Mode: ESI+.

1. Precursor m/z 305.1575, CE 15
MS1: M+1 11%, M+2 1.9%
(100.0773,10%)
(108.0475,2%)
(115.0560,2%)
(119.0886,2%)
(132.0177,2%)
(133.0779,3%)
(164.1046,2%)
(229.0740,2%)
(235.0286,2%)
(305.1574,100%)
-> Unassigned. Elutes at 124 s.

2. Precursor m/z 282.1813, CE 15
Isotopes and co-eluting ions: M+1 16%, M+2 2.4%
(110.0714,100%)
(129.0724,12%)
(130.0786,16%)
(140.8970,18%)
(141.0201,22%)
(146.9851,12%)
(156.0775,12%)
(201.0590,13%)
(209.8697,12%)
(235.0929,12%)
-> Formula candidates: C14H24N3O3+ 0.11. Elutes at 236 s.

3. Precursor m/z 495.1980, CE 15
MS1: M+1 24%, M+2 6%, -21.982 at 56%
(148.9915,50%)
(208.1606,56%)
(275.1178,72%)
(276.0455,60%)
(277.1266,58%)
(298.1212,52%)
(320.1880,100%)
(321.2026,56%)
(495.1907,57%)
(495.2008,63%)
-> Unassigned. Elutes at 245 s.

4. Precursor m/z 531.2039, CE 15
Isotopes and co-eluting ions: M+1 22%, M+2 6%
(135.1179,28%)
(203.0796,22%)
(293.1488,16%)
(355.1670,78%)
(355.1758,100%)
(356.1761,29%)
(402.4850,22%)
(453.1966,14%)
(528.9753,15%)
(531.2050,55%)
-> Neutral losses: C6H8O6 to 355.1758. Fragments with one fitting formula: 135.1179 C10H15+. Elutes at 256 s.

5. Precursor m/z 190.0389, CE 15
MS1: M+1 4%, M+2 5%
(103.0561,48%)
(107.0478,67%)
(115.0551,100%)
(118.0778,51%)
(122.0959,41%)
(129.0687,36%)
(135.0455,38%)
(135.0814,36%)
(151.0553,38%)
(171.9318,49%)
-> No confident match or formula. Elutes at 316 s.

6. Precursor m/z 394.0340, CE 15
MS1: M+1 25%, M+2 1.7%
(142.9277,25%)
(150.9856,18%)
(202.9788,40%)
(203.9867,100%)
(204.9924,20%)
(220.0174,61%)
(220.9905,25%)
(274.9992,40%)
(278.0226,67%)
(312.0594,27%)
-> Formula candidates: C16H13FN3O4S2+ 0.67; C15H12N3O8S+ 0.32. The first would be C16H12FN3O4S2 as [M+H]+. Under C16H13FN3O4S2+: assigned ions: 312.0594 C16H11FN3OS+, 274.9992 C14H8FOS2+, 142.9277 CFO3S2+. Elutes at 318 s.

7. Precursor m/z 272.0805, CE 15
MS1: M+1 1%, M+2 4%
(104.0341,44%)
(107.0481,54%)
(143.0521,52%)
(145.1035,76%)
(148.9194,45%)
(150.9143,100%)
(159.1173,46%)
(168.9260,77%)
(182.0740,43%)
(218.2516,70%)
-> Fragments with one fitting formula: 104.0341 C3H6NO3+. Elutes at 318 s.

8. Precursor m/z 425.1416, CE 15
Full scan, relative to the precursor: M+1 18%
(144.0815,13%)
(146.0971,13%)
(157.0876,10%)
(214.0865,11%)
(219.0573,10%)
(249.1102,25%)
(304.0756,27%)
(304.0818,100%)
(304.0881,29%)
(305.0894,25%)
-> Neutral losses: C6H8O6 to 249.1102. Fragments with one fitting formula: 146.0971 C10H12N+, 144.0815 C10H10N+. Formula candidates: C15H25N2O12+ 0.14. Elutes at 341 s.

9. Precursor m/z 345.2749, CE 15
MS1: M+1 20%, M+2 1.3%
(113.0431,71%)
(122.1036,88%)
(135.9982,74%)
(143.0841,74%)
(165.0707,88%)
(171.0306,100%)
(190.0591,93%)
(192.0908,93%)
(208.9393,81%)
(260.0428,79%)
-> Tentative composition C18H37N2O4+. A better scan would help confirm this. Much of the strong signal is not assigned to this ion. Elutes at 441 s.

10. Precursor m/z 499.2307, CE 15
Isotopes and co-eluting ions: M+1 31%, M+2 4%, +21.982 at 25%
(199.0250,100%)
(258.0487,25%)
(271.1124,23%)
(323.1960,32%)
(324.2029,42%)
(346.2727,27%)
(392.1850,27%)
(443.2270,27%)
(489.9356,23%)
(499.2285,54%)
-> Tentative composition C26H36NaO8+. Much of the strong signal is not assigned to this ion. Elutes at 480 s.

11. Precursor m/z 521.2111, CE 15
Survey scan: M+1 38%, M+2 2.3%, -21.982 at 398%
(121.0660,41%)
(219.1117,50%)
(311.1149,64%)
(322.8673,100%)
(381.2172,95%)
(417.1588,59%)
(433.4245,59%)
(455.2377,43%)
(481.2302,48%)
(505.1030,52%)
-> Fragments with one fitting formula: 121.0660 C8H9O+. Elutes at 481 s.

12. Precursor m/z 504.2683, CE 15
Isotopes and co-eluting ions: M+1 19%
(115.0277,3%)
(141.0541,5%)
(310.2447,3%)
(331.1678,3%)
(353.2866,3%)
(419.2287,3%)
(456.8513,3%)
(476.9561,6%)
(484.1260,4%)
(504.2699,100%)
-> No annotation. Elutes at 519 s.

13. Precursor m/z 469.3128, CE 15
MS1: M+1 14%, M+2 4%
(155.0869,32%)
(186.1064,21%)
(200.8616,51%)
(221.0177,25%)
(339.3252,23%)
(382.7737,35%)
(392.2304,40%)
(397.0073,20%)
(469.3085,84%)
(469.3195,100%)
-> Fragments with one fitting formula: 155.0869 C12H11+. Elutes at 577 s.

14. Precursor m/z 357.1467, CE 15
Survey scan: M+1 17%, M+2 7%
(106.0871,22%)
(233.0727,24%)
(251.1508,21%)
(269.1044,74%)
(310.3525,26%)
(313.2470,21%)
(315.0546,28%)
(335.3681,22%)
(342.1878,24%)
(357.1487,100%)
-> Fragments with one fitting formula: 106.0871 C4H12NO2+. Elutes at 714 s.

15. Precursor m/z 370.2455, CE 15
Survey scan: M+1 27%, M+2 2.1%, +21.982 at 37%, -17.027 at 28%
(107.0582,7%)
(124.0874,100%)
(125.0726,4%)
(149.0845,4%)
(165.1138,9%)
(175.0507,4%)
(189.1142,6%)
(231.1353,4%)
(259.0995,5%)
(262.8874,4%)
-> No annotation. Elutes at 802 s.

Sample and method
MS platform: Waters SYNAPT G2-S
